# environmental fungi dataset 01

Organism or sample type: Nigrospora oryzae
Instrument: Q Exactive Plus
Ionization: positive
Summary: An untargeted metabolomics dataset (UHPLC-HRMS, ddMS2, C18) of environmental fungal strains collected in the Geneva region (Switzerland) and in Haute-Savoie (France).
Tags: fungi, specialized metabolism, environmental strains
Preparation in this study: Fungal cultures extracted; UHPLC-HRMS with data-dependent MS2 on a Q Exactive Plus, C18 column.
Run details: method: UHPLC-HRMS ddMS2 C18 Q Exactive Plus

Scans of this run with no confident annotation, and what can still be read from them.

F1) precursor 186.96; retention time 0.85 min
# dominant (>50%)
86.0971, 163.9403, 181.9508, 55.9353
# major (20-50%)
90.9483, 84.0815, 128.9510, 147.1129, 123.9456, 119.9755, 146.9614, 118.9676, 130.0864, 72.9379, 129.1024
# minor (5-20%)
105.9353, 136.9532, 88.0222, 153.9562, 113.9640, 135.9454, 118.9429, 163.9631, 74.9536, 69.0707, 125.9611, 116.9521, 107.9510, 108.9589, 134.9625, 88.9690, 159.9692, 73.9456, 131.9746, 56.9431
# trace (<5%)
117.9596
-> Reads as inorganic or metal-containing ion.

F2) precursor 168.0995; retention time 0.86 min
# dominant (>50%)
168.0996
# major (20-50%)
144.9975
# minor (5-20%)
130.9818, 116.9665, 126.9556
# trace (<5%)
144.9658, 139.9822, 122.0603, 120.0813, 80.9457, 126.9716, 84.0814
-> Low-mass fragments fit 122.0603 C7H8NO+.

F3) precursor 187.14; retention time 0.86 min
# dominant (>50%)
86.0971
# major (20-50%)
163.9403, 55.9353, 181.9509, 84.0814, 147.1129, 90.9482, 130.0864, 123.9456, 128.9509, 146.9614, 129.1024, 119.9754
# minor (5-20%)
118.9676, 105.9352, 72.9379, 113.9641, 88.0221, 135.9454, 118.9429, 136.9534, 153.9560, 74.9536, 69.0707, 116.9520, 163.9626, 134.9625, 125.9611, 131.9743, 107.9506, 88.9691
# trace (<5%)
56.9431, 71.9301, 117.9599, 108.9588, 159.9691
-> Unassigned.

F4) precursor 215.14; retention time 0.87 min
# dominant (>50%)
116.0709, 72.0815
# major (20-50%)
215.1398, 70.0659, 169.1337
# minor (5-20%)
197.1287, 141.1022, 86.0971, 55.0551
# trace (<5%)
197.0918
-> Low-mass fragments fit 169.1337 C9H17N2O+, 141.1022 C7H13N2O+, 116.0709 C5H10NO2+, 86.0971 C5H12N+.

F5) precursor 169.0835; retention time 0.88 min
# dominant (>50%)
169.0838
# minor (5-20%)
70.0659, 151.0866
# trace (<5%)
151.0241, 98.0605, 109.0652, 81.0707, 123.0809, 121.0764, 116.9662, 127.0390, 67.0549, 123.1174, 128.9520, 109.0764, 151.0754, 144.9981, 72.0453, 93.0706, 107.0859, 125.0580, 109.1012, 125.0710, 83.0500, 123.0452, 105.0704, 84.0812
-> Low-mass fragments fit 125.0710 C6H9N2O+, 121.0764 C7H9N2+, 109.0764 C6H9N2+, 98.0605 C5H8NO+.

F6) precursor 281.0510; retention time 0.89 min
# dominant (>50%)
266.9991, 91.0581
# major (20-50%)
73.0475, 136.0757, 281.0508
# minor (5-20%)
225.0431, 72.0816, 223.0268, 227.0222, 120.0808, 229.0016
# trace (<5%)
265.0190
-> Reads as siloxane background ion.

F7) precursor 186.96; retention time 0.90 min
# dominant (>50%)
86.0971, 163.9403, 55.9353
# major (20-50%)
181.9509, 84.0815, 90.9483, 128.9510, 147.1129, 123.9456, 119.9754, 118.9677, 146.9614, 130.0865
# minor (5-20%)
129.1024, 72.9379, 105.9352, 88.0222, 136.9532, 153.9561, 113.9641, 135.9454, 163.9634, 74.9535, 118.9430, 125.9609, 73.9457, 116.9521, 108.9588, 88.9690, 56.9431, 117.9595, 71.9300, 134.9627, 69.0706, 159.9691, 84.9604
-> Reads as inorganic or metal-containing ion.

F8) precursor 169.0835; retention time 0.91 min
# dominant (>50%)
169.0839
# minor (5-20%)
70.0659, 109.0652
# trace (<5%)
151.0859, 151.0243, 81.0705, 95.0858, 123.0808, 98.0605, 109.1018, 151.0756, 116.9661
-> Low-mass fragments fit 98.0605 C5H8NO+.

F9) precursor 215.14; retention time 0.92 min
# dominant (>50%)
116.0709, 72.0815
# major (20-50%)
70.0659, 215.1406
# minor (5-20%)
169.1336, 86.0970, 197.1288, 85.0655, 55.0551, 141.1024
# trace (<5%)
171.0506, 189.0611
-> Low-mass fragments fit 169.1336 C9H17N2O+, 141.1024 C7H13N2O+, 116.0709 C5H10NO2+, 86.0970 C5H12N+.

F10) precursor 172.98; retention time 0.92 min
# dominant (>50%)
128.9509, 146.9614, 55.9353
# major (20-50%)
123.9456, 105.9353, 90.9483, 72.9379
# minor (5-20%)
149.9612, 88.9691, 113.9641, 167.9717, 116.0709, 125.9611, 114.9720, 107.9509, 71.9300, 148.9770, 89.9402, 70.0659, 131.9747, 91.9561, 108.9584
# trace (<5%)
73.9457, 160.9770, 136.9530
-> Reads as inorganic or metal-containing ion.

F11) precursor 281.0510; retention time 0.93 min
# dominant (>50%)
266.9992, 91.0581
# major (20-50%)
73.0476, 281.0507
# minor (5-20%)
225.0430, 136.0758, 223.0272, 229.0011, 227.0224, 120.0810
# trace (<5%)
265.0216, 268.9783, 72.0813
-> Reads as siloxane background ion.

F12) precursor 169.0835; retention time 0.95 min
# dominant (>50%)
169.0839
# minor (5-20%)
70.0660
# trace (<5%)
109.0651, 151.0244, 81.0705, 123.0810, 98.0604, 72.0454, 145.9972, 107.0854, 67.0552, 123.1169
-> Low-mass fragments fit 98.0604 C5H8NO+.

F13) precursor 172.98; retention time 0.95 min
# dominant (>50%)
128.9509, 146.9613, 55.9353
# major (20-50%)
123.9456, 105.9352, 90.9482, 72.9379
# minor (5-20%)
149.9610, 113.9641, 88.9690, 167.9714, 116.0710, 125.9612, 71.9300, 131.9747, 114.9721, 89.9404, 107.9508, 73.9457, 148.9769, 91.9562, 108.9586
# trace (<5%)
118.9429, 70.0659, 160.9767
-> Reads as inorganic or metal-containing ion.

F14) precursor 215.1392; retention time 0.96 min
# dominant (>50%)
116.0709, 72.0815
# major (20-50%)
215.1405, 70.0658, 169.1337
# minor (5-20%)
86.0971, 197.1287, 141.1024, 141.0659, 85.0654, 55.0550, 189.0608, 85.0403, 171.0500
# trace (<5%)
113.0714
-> Low-mass fragments fit 169.1337 C9H17N2O+, 141.1024 C7H13N2O+, 141.0659 C6H9N2O2+, 116.0709 C5H10NO2+, 86.0971 C5H12N+, 85.0654 C5H9O+, 85.0403 C3H5N2O+.

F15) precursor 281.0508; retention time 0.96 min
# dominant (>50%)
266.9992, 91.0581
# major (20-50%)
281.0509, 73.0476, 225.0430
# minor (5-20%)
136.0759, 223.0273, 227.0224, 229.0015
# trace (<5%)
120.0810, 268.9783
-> Reads as siloxane background ion.

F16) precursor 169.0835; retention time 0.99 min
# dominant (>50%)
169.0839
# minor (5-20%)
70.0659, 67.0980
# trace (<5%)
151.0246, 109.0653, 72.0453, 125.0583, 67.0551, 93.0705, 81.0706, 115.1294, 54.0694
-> No confident match or formula.
